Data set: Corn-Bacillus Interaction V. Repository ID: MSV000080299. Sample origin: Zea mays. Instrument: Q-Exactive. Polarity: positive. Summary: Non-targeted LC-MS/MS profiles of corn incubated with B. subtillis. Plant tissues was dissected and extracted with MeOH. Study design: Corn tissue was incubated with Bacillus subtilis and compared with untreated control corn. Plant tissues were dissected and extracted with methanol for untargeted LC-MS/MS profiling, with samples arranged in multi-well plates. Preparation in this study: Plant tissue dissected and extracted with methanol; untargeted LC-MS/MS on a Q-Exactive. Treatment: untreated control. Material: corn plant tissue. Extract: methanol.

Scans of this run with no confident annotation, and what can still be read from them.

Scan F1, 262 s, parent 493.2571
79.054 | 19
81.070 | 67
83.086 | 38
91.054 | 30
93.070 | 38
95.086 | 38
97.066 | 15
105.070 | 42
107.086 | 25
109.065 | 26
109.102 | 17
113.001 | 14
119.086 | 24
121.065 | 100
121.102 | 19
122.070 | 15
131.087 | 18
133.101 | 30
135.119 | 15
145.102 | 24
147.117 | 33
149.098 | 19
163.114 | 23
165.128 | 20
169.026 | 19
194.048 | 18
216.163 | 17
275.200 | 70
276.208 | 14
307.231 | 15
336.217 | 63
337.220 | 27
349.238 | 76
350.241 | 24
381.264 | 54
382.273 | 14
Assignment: Small ions: 121.065 C8H9O+, 105.070 C8H9+, 81.070 C6H9+.

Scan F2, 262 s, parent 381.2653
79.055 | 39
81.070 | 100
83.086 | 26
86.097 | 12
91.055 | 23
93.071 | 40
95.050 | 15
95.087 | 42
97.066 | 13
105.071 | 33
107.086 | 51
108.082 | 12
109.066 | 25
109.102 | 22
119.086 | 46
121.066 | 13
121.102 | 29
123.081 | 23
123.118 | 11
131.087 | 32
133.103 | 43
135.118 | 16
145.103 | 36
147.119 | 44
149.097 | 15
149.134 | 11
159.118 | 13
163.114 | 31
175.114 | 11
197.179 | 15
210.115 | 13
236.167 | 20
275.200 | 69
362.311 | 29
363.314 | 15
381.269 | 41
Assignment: Small ions: 119.086 C9H11+, 107.086 C8H11+, 81.070 C6H9+.

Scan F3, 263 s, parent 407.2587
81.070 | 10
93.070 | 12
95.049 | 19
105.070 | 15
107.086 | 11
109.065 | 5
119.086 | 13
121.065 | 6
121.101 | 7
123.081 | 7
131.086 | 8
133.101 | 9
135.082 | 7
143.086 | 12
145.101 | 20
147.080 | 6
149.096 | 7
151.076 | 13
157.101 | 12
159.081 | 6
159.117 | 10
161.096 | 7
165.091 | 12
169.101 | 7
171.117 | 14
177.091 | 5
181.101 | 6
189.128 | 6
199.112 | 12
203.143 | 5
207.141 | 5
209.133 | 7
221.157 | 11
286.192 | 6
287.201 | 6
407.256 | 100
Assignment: Assigned ions: 145.101 C11H13+, 105.070 C8H9+, 95.049 C6H7O+. Ion formula probably C27H35O3+.

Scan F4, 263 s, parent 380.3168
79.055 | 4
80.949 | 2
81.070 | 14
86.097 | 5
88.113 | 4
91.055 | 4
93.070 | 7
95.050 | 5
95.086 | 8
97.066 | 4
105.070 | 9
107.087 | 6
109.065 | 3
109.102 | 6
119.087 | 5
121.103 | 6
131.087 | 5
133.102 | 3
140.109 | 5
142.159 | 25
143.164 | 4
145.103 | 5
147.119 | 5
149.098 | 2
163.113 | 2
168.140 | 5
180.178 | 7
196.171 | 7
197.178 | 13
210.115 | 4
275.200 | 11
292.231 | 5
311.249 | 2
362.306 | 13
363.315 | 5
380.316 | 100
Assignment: Ion formula probably C23H42NO3+. A better scan would help confirm this.

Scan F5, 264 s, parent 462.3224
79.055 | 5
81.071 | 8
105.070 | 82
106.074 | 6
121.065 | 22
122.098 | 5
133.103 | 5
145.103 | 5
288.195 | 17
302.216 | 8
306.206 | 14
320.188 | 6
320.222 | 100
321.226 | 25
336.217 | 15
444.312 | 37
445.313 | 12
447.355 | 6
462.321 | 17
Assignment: Ion formula probably C27H44NO5+. A better scan would help confirm this.

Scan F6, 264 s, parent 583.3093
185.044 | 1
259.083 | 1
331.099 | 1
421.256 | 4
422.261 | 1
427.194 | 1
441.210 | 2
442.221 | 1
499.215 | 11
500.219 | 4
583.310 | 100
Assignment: C28H48NaO11+; most likely C28H48O11 as [M+Na]+. No structure assigned. This ion alone may not settle the call.

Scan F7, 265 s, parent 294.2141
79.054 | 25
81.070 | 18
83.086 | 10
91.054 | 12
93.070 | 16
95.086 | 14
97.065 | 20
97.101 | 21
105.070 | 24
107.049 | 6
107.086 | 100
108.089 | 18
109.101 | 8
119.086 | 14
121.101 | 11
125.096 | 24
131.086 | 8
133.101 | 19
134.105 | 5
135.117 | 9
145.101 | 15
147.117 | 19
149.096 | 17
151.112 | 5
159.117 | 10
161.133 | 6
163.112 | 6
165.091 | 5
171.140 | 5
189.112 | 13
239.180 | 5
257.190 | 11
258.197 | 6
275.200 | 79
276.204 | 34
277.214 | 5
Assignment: Ion formula C18H29O3+; adduct and structure open. The selected precursor is its M+1 isotope peak.

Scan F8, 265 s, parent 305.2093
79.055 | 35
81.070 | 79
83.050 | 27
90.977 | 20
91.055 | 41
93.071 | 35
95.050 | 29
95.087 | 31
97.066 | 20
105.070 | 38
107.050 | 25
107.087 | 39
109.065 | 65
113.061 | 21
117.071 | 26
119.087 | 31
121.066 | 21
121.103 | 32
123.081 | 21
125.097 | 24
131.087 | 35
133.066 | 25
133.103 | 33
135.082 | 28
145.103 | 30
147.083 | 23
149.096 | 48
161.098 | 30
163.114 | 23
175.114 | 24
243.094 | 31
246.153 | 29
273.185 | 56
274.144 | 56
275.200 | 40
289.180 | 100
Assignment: Small ions: 149.096 C10H13O+, 109.065 C7H9O+, 81.070 C6H9+.

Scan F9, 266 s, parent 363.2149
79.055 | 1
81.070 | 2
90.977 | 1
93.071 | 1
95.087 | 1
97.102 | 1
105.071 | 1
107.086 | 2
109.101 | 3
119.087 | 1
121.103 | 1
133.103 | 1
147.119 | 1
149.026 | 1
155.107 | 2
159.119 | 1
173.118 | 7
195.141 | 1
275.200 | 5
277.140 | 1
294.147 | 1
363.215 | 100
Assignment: C19H32NaO5+; most likely C19H32O5 as [M+Na]+. No structure assigned. A better scan would help confirm this.

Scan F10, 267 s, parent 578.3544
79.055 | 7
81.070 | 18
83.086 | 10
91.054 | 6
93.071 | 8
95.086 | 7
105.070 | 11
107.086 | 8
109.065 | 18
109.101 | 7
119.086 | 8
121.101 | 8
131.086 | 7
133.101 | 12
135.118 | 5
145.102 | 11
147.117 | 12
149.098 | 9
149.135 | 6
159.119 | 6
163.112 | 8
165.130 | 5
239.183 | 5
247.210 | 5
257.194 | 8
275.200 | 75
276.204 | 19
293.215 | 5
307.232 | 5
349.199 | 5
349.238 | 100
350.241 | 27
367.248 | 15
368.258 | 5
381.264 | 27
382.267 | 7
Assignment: Fragment formulas: 381.264 C22H37O5+, 275.200 C18H27O2+. C28H52NO11+; most likely C28H48O11 as [M+NH4]+. No structure assigned.

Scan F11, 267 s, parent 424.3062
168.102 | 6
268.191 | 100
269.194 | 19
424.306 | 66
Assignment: Candidate ion formulas, none certain: C24H42NO5+ (74% of fragment height). Assuming C24H42NO5+: main product ions: 268.191 C15H26NO3+, 168.102 C9H14NO2+.

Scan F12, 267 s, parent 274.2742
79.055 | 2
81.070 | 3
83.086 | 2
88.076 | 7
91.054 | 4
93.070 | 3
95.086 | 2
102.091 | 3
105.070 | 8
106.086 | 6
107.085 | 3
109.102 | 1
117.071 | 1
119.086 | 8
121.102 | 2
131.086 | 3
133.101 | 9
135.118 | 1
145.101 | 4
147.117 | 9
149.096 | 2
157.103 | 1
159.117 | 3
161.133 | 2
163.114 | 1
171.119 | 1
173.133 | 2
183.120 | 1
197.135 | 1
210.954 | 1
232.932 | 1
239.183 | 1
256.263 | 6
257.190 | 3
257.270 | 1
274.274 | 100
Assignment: Assigned ions: 256.263 C16H34NO+, 93.070 C7H9+, 81.070 C6H9+. Ion formula C16H36NO2+; adduct and structure open.

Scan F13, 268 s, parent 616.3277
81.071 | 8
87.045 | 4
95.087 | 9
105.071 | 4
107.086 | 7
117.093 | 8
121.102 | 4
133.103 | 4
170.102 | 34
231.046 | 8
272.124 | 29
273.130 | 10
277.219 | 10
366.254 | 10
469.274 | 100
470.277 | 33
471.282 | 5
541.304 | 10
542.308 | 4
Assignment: Small ions: 107.086 C8H11+, 81.071 C6H9+.

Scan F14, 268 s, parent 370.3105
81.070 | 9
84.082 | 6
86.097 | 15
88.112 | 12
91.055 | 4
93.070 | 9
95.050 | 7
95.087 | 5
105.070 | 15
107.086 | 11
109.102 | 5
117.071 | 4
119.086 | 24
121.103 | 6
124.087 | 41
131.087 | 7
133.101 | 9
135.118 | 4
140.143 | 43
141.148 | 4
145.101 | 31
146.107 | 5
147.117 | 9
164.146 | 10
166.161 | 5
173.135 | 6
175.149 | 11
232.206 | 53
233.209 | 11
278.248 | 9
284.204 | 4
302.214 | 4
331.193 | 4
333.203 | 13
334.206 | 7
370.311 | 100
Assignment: Small ions: 145.101 C11H13+, 140.143 C9H18N+, 124.087 C6H10N3+.

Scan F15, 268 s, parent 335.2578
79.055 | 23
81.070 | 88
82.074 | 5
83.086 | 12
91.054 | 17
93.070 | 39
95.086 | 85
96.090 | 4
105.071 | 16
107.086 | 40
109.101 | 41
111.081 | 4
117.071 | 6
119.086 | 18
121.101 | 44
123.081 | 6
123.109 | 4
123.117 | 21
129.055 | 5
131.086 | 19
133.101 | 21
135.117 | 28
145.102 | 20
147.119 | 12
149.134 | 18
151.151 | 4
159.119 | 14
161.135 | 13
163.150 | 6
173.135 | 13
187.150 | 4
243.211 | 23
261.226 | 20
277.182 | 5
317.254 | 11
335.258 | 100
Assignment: Fragments: 109.101 C8H13+, 95.086 C7H11+, 81.070 C6H9+. Tentatively the lipid MG 18:3 (C21H36O4, [M+H-H2O]+).

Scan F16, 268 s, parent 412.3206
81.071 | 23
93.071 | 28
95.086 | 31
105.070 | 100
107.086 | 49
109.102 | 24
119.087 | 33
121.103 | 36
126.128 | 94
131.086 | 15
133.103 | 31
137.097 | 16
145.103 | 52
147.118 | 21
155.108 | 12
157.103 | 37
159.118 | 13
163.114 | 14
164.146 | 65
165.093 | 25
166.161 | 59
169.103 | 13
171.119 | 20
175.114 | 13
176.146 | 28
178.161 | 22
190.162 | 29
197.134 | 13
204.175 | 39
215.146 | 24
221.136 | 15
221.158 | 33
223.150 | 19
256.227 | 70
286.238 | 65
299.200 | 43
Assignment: Fragment formulas: 126.128 C8H16N+, 105.070 C8H9+. Ion formula probably C27H42NO2+.
